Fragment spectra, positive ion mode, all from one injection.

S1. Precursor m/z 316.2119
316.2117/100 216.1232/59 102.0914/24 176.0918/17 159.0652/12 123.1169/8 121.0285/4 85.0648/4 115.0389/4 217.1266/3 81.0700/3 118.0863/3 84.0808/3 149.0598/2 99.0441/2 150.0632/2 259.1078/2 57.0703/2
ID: [M+H]+ of C16H29NO5; best candidate, uncertain: COC(=O)CCC(=O)OCCN1C(C)(C)CC(O)CC1(C)C. Retention 0.7 min.
Possible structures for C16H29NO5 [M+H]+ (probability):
- COC(=O)CCC(=O)OCCN1C(C)(C)CC(O)CC1(C)C (0.63)
- C=C(CC(=O)OC)OOCCN1C(C)(C)CC(O)CC1(C)C (0.06)
- COC(=O)CCC(=O)OCCN1C(C)(C)CCC(O)C1(C)C (0.03)
- other (0.28)

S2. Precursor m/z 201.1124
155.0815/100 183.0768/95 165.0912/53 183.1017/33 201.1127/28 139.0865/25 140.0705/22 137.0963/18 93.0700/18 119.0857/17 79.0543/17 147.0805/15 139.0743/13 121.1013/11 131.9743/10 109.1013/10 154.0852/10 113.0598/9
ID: Ion C10H17O4+, likely [M+H]+ of C10H16O4; structure open. Much of the strong signal is not assigned to this ion. Retention 0.8 min.

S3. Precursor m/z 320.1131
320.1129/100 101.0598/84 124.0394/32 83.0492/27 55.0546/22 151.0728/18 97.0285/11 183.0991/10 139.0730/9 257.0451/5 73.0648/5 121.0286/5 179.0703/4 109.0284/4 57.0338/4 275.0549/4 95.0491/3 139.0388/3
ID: Ion formula C16H18NO6+; adduct and structure open. This scan alone may not settle the call. Retention 0.7 min.

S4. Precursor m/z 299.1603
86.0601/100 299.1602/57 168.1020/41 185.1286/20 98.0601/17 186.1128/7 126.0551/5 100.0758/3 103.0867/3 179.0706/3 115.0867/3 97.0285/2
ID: Tentative composition C14H23N2O5+. Retention 0.7 min.

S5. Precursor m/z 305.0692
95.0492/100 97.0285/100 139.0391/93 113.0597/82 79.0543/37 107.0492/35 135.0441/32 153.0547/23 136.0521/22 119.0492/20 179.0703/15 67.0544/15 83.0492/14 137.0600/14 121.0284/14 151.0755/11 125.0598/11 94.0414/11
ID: Ion C12H17O7S+, likely [M+H]+ of C12H16O7S; structure open. Another ion of the same compound would help confirm this. Retention 0.7 min.

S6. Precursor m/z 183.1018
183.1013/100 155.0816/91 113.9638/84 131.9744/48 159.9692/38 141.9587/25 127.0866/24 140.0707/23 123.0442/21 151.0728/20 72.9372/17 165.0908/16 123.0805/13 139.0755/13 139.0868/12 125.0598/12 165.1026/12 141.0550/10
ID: Ion C10H15O3+, likely [M+H]+ of C10H14O3; structure open. Much of the strong signal is not assigned to this ion. Retention 0.7 min.

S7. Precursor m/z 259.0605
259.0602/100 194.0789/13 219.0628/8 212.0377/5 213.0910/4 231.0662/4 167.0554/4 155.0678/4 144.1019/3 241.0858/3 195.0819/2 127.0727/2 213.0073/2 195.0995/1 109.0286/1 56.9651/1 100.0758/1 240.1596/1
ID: Ion formula C14H11O5+; adduct and structure open. This scan alone may not settle the call. Retention 0.7 min.

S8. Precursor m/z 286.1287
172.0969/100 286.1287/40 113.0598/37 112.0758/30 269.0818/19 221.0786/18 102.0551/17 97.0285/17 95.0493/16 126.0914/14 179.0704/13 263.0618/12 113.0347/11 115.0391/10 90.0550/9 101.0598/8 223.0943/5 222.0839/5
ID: Ion C13H20NO6+, likely [M+H]+ of C13H19NO6; structure open. This scan alone may not settle the call. Retention 0.7 min.

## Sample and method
Organism or sample type: Alternaria
Mass spectrometer: Q Exactive
Time: 3 weeks
Extract: ethyl acetate
Method: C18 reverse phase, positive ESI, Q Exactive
Material: fungal culture extract
Data set: Chemical and Genetic Fungal Diversity
Tags: LCMS, ALTERNARIA
